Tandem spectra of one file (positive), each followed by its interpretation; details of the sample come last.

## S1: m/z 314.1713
{"peak_list": {"55.0535": [6, "C4H7+"],"56.0494": [8, "C3H6N+"],"69.0438": 7,"70.0649": [100, "C4H8N+"],"72.0811": [21, "C4H10N+"],"74.0625": 4,"84.0426": 7,"84.0808": [18, "C5H10N+"],"86.0961": [37, "C5H12N+"],"110.0715": [11, "C5H8N3+"],"113.0704": [7, "C5H9N2O+"],"116.0721": 5,"117.0669": [6, "C4H9N2O2+"],"120.0784": 4,"126.0534": 4,"129.1038": 8,"147.1130": [6, "C6H15N2O2+"],"155.0831": 6,"156.0778": [8, "C6H10N3O2+"],"157.0989": 7,"158.0589": 6,"169.1330": [6, "C9H17N2O+"],"171.1131": [7, "C8H15N2O2+"],"197.1322": 4,"201.0991": 5,"215.1417": [20, "C13H17N3+•"],"227.1391": [6, "C11H19N2O3+ (C3H5NO2 lost)"],"244.1652": [8, "C11H22N3O3+ (C3H2O2 lost)"]}}
Result: Ion formula probably C14H24N3O5+. tR 6.5 min.
Structure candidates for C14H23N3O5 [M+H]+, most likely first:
  Pro-Thr-Pro, CC(O)C(NC(=O)C1CCCN1)C(=O)N1CCCC1C(=O)O 0.08
  Thr-Pro-Pro, CC(O)C(N)C(=O)N1CCCC1C(=O)N1CCCC1C(=O)O 0.06
  none of these 0.86

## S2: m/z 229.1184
{"peak_list": {"56.0491": [13, "C3H6N+"],"57.0574": 10,"61.0110": 8,"67.0546": [9, "C5H7+"],"69.0714": 9,"70.0348": 10,"70.0649": [77, "C4H8N+"],"72.0807": [86, "C4H10N+"],"84.0434": 100,"84.0804": [22, "C5H10N+"],"86.0964": [8, "C5H12N+"],"87.1001": 12,"88.0388": [18, "C3H6NO2+"],"98.0587": 10,"99.0572": 9,"110.0713": 18,"118.0866": [24, "C5H12NO2+"],"120.0648": [23, "C4H10NO3+"],"129.1032": [15, "C6H13N2O+"],"130.0864": [10, "C6H12NO2+ (C4H5NO2 lost)"],"138.0919": [9, "C8H12NO+ (C2H5NO3 lost)"],"139.1273": 8,"141.1020": [22, "C7H13N2O+ (C3H4O3 lost)"],"147.0908": 8,"150.0593": 13,"154.0887": 8,"156.0765": 9,"165.1006": 9,"166.0952": 8,"169.0980": [26, "C8H13N2O2+ (C2H4O2 lost)"],"175.1214": 12,"183.1132": [37, "C9H15N2O2+ (CH2O2 lost)"],"184.1084": 15,"184.1250": 8,"217.0653": 16,"229.1190": [8, "precursor"]}}
Result: Likely formula C10H16N2O4 ([M+H]+, ion C10H17N2O4+). tR 1.5 min.
Structure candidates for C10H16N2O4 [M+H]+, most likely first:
  Pyroglutamylvaline, CC(C)C(NC(=O)C1CCC(=O)N1)C(=O)O 0.42
  none of these 0.58

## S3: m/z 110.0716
{"peak_list": {"55.0175": 12,"55.0280": 11,"56.0485": 16,"68.9818": 9,"68.9932": 16,"69.9820": 11,"81.0439": 39,"82.0510": 36,"83.0603": [100, "C4H7N2+ (HCN lost)"],"88.0021": 13,"93.0441": [38, "C5H5N2+ (NH3 lost)"],"110.0722": [98, "precursor"]}}
Result: Likely formula C5H7N3 ([M+H]+, ion C5H8N3+). A better scan would help confirm this. tR 5.2 min.
Structure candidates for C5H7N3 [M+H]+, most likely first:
  2-(1H-imidazol-5-yl)ethenamine, NC=Cc1cnc[nH]1 0.06
  3,4-diaminopyridine, N=c1cc[nH]cc1N 0.05
  5-ethenyl-1H-imidazol-4-amine, C=Cc1[nH]cnc1N 0.03
  none of these 0.86

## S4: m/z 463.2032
{"peak_list": {"56.0493": [38, "C3H6N+"],"61.0097": 12,"69.0331": [9, "C4H5O+"],"72.0807": [100, "C4H10N+"],"74.0593": [56, "C3H8NO+"],"82.0649": [10, "C5H8N+"],"84.0436": 38,"86.0959": [91, "C5H12N+"],"87.0994": 14,"102.0558": [30, "C4H8NO2+"],"127.0864": [11, "C6H11N2O+"],"129.0680": 12,"130.0496": [19, "C5H8NO3+"],"130.0661": [13, "C9H8N+"],"130.0872": [18, "C6H12NO2+"],"133.0614": [11, "C4H9N2O3+"],"134.0451": [8, "C4H8NO4+"],"147.0779": 13,"148.0591": 29,"148.0773": 9,"159.1128": [40, "C7H15N2O2+"],"171.0753": 22,"175.0895": 9,"185.0928": [8, "C8H13N2O3+"],"187.1079": [30, "C8H15N2O3+"],"203.0845": 10,"213.0906": [9, "C14H13O2+"],"215.1026": [10, "C9H15N2O4+"],"217.0816": [76, "C8H13N2O5+"],"241.0816": [15, "C10H13N2O5+"],"245.0782": [14, "C9H13N2O6+"],"247.1292": [16, "C10H19N2O5+"],"252.0755": [19, "C11H12N2O5+•"],"258.1078": 31,"261.1454": [26, "C11H21N2O5+"],"262.1509": 26}}
Result: Likely formula C18H30N4O10 ([M+H]+, ion C18H31N4O10+). tR 2.5 min.

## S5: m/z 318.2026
{"peak_list": {"69.0686": 10,"72.0805": [24, "C4H10N+"],"84.0439": [12, "C4H6NO+"],"84.0800": [5, "C5H10N+"],"86.0961": [100, "C5H12N+"],"87.0975": 9,"102.0558": [6, "C4H8NO2+"],"130.0495": [6, "C5H8NO3+"],"143.1181": [33, "C7H15N2O+"],"171.1137": [7, "C8H15N2O2+"],"171.1513": 6,"172.1524": 5,"185.1644": [31, "C10H21N2O+"],"197.1282": [8, "C10H17N2O2+"],"200.1383": 4,"205.1183": [4, "C8H17N2O4+"]}}
Result: Likely formula C14H27N3O5 ([M+H]+, ion C14H28N3O5+). Likely class: Polypeptides. A better scan would help confirm this. tR 4.7 min.
Structure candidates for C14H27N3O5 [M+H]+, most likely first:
  Val-Ile-Ser, CCC(C)C(NC(=O)C(N)C(C)C)C(=O)NC(CO)C(=O)O 0.12
  Val-Leu-Ser, CC(C)CC(NC(=O)C(N)C(C)C)C(=O)NC(CO)C(=O)O 0.06
  Ile-Val-Ser, CCC(C)C(N)C(=O)NC(C(=O)NC(CO)C(=O)O)C(C)C 0.05
  Leu-Val-Ser, CC(C)CC(N)C(=O)NC(C(=O)NC(CO)C(=O)O)C(C)C 0.03
  none of these 0.74

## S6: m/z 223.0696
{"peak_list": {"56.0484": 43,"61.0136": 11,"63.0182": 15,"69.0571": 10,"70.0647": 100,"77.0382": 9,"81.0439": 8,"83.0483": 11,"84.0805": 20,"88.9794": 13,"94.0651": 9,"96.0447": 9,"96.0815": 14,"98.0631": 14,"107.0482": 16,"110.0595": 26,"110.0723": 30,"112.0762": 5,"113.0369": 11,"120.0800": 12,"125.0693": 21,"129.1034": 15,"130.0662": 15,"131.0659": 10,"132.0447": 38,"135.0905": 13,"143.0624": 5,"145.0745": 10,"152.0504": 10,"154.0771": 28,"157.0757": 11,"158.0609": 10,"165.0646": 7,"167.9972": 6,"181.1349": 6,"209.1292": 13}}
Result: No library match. No confident formula. By mass alone: 157.0757 C10H9N2+, 112.0762 C6H10NO+, 96.0815 C6H10N+, 96.0447 C5H6NO+, 94.0651 C6H8N+, 84.0805 C5H10N+, 77.0382 C6H5+, 70.0647 C4H8N+. Possible markers: 84.0805 (lysine or pipecolate immonium), 70.0647 (proline immonium). tR 1.6 min.

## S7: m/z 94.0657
{"peak_list": {"49.9861": 10,"51.0218": 13,"63.9484": 14,"67.0533": 7,"77.0389": [71, "C6H5+ (NH3 lost)"],"94.0658": [100, "precursor"]}}
Result: Ion formula probably C6H8N+. tR 0.7 min.

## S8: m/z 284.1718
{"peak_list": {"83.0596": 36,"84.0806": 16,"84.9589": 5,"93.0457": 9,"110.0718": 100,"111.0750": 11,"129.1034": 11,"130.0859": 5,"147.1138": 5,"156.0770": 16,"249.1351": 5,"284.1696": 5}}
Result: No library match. No confident formula. By mass alone: 156.0770 C6H10N3O2+, 110.0718 C5H8N3+, 84.0806 C5H10N+. Possible markers: 110.0718 (histidine immonium), 84.0806 (lysine or pipecolate immonium). tR 1.1 min.

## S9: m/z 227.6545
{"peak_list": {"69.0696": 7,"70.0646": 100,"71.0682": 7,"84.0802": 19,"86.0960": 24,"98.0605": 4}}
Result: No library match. No confident formula. tR 4.1 min.

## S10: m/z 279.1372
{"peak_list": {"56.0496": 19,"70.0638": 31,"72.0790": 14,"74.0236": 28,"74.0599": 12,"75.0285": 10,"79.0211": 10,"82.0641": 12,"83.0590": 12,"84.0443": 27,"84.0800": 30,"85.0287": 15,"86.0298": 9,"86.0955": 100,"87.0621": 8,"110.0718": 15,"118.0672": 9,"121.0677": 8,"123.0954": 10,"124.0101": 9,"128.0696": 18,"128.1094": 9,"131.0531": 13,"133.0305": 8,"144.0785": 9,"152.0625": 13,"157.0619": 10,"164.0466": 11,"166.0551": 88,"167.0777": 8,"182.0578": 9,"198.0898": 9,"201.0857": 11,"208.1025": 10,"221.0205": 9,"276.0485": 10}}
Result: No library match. No confident formula. By mass alone: 110.0718 C5H8N3+, 85.0287 C4H5O2+, 84.0443 C4H6NO+, 74.0599 C3H8NO+, 74.0236 C2H4NO2+, 56.0496 C3H6N+. Possible markers: 84.0443 (glutamate or glutamine fragment). tR 2.5 min.

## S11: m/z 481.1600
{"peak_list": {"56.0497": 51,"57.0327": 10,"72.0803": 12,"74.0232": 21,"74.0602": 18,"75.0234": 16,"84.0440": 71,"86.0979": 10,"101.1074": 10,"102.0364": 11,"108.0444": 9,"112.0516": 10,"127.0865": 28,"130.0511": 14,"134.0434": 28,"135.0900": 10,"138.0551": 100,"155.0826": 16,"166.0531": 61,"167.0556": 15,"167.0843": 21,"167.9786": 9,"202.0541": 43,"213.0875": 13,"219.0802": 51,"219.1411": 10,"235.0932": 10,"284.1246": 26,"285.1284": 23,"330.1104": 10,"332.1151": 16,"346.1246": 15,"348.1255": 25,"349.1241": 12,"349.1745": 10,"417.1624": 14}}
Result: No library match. Ranked ion formulas (unconfirmed): C17H29N4O10S+ (92% of fragment height). By mass alone: 138.0551 C7H8NO2+, 127.0865 C6H11N2O+, 108.0444 C6H6NO+, 101.1074 C5H13N2+, 84.0440 C4H6NO+, 74.0602 C3H8NO+, 74.0232 C2H4NO2+, 72.0803 C4H10N+, 56.0497 C3H6N+. Possible markers: 84.0440 (glutamate or glutamine fragment). tR 1.6 min.

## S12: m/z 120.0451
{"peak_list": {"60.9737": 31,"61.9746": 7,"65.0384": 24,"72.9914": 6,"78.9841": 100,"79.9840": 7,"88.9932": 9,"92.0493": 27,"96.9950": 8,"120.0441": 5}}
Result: Ion formula C7H6NO+; adduct and structure open. Much of the strong signal is not assigned to this ion. tR 1.0 min.

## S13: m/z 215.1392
{"peak_list": {"56.9649": 6,"68.0498": [8, "C4H6N+"],"69.0663": 4,"70.0647": [100, "C4H8N+"],"71.0697": 7,"84.0449": [6, "C4H6NO+"],"84.0803": [9, "C5H10N+"],"86.0947": 4,"91.0551": [10, "C7H7+"],"121.0652": [12, "C8H9O+ (C2H10N2O2 lost)"],"153.0628": 5}}
Result: Likely formula C10H18N2O3 ([M+H]+, ion C10H19N2O3+). Likely class: Carboxylic acids and derivatives. tR 2.1 min.
Structure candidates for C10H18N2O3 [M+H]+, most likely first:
  H-Pro-Val-OH, CC(C)C(NC(=O)C1CCCN1)C(=O)O 0.15
  none of these 0.85

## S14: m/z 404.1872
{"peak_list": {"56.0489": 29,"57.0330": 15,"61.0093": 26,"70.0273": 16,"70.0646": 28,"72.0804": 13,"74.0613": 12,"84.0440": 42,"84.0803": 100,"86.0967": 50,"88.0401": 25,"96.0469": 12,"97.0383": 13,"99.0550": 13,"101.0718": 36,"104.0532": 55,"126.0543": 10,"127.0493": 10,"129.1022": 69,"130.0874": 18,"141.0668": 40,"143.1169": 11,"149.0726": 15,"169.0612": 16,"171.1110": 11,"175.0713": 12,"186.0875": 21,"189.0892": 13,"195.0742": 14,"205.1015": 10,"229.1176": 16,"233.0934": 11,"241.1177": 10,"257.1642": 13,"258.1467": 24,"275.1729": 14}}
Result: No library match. No confident formula. By mass alone: 169.0612 C7H9N2O3+, 129.1022 C6H13N2O+, 101.0718 C4H9N2O+, 99.0550 C4H7N2O+, 88.0401 C3H6NO2+, 86.0967 C5H12N+, 84.0803 C5H10N+, 84.0440 C4H6NO+, 72.0804 C4H10N+, 70.0646 C4H8N+, 57.0330 C3H5O+. Possible markers: 86.0967 (leucine or isoleucine immonium), 84.0803 (lysine or pipecolate immonium), 84.0440 (glutamate or glutamine fragment). tR 3.5 min.

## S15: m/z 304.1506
{"peak_list": {"69.0326": 7,"75.0625": 14,"84.0438": [11, "C4H6NO+"],"86.0963": [74, "C5H12N+"],"116.0693": 14,"121.9813": 15,"131.0618": 11,"133.0653": [12, "C9H9O+"],"139.0491": 6,"141.1056": 8,"143.1183": [58, "C7H15N2O+"],"147.1133": [11, "C6H15N2O2+"],"155.1175": [12, "C8H15N2O+"],"156.1029": [7, "C8H14NO2+"],"167.0902": 11,"180.0270": 8,"183.1106": 13,"184.1149": 5,"201.0935": 5,"201.1241": [100, "C9H17N2O3+"],"201.2104": 5,"202.1261": 19,"224.1722": 10}}
Result: Likely formula C12H21N3O6 ([M+H]+, ion C12H22N3O6+). tR 3.7 min.
Structure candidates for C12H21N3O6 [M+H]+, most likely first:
  Gly-Leu-Asp, CC(C)CC(NC(=O)CN)C(=O)NC(CC(=O)O)C(=O)O 0.35
  Asp-Leu-Gly, CC(C)CC(NC(=O)C(N)CC(=O)O)C(=O)NCC(=O)O 0.08
  Asp-Ile-Gly, CCC(C)C(NC(=O)C(N)CC(=O)O)C(=O)NCC(=O)O 0.05
  Gly-Ile-Asp, CCC(C)C(NC(=O)CN)C(=O)NC(CC(=O)O)C(=O)O 0.04
  none of these 0.48

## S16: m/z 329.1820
{"peak_list": {"55.0567": 11,"55.9814": 5,"56.0500": [10, "C3H6N+"],"68.0476": 6,"70.0641": 100,"71.0695": 5,"72.0802": [58, "C4H10N+"],"82.0654": [6, "C5H8N+"],"84.0451": [24, "C4H6NO+"],"85.0394": [5, "C3H5N2O+"],"86.0975": [12, "C5H12N+"],"95.0734": 5,"108.0805": [6, "C7H10N+"],"110.0706": [6, "C5H8N3+"],"127.0891": 9,"129.0662": [6, "C5H9N2O2+"],"130.0489": 13,"133.0624": 24,"136.0633": [17, "C7H8N2O+•"],"139.9993": 6,"145.0615": [6, "C5H9N2O3+"],"147.0746": 8,"148.0609": [5, "C5H10NO4+"],"152.0639": 6,"155.0833": 16,"169.1355": 6,"172.0537": 5,"175.1211": 6,"178.9205": 7,"194.0150": 5,"197.0920": [6, "C9H13N2O3+"],"212.1410": 6,"213.0852": 9,"230.1150": 71,"231.1201": 6,"312.1203": 6}}
Result: Likely formula C14H24N4O5 ([M+H]+, ion C14H25N4O5+). tR 3.1 min.
Structure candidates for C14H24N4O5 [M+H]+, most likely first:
  Val-Pro-Asn, CC(C)C(N)C(=O)N1CCCC1C(=O)NC(CC(N)=O)C(=O)O 0.59
  none of these 0.41

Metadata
Organism: Pseudomonas aeruginosa
Instrument: timsTOF Pro
Run details: strain: isolate MHH16563; time: grown to OD600 about 2; medium: LB medium; material: bacterial cell pellet; extract: methanol; method: reversed-phase C18 LC-MS, ESI positive, timsTOF Pro
Project: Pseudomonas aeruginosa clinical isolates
